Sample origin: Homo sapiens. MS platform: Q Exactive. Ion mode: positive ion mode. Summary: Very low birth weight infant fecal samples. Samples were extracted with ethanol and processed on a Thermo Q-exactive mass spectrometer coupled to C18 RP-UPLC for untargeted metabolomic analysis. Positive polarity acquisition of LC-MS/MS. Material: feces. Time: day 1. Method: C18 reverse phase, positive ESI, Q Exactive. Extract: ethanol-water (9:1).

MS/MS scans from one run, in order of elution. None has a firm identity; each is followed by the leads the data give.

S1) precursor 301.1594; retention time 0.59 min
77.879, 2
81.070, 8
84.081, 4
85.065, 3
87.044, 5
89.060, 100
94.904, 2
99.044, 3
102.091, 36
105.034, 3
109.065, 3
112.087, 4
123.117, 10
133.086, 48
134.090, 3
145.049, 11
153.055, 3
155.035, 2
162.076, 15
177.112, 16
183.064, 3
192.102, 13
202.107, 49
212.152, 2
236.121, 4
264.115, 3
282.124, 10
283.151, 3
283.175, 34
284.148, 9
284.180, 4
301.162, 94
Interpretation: Small ions: 123.117 C9H15+, 89.060 C4H9O2+, 87.044 C4H7O2+, 81.070 C6H9+.

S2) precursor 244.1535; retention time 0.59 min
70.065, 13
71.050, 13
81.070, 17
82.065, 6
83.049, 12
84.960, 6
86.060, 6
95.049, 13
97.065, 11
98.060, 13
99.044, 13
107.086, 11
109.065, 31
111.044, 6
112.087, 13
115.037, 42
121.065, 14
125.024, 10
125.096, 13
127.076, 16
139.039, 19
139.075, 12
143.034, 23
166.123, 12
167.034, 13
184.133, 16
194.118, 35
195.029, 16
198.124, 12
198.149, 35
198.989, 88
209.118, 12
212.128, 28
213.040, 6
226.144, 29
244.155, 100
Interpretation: Ion formula probably C12H22NO4+.
Peak assignments: 244.155 C12H22NO4+ (precursor); 226.144 C12H20NO3+ (H2O lost); 212.128 C11H18NO3+ (CH4O lost); 209.118 C12H17O3+ (H2O + NH3 lost); 198.149 C11H20NO2+ (CH2O2 lost); 194.118 C11H16NO2+ (CH6O2 lost); 184.133 C10H18NO2+ (C2H4O2 lost); 166.123 C10H16NO+ (C2H6O3 lost); 143.034 C6H7O4+; 139.075 C8H11O2+; 127.076 C7H11O2+; 125.096 C8H13O+; 125.024 C6H5O3+; 121.065 C8H9O+; 111.044 C6H7O2+; 109.065 C7H9O+; 107.086 C8H11+; 99.044 C5H7O2+; 98.060 C5H8NO+; 97.065 C6H9O+; 95.049 C6H7O+; 86.060 C4H8NO+; 83.049 C5H7O+; 82.065 C5H8N+; 81.070 C6H9+; 71.050 C4H7O+; 70.065 C4H8N+

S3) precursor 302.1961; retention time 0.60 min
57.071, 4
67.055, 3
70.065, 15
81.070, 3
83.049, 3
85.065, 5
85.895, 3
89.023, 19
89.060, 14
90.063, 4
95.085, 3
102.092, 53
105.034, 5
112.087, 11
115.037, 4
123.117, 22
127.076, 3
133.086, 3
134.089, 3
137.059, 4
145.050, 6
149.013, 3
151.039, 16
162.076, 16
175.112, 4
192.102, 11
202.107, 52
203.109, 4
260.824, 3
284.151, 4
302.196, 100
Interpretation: Ion C15H28NO5+, likely [M+H]+ of C15H27NO5; structure open.
Peak assignments: 302.196 C15H28NO5+ (precursor); 202.107 C9H16NO4+; 175.112 C12H15O+; 162.076 C6H12NO4+; 151.039 C8H7O3+; 145.050 C6H9O4+; 133.086 C6H13O3+; 127.076 C7H11O2+; 123.117 C9H15+; 105.034 C7H5O+; 102.092 C5H12NO+; 95.085 C7H11+; 89.060 C4H9O2+; 89.023 C3H5O3+; 85.065 C5H9O+; 83.049 C5H7O+; 81.070 C6H9+; 70.065 C4H8N+; 67.055 C5H7+; 57.071 C4H9+
Possible structures for C15H27NO5 [M+H]+ (probability): CC1(C)CC(O)CC(C)(C)N1CCOC(=O)CCC(=O)O 14%; CC1(C)CC(OC(=O)CCC(=O)O)CC(C)(C)N1CCO 5%; CC1(C)CC(O)CC(C)(C)N1CCOC(=O)CCOC=O 4%; other 77%
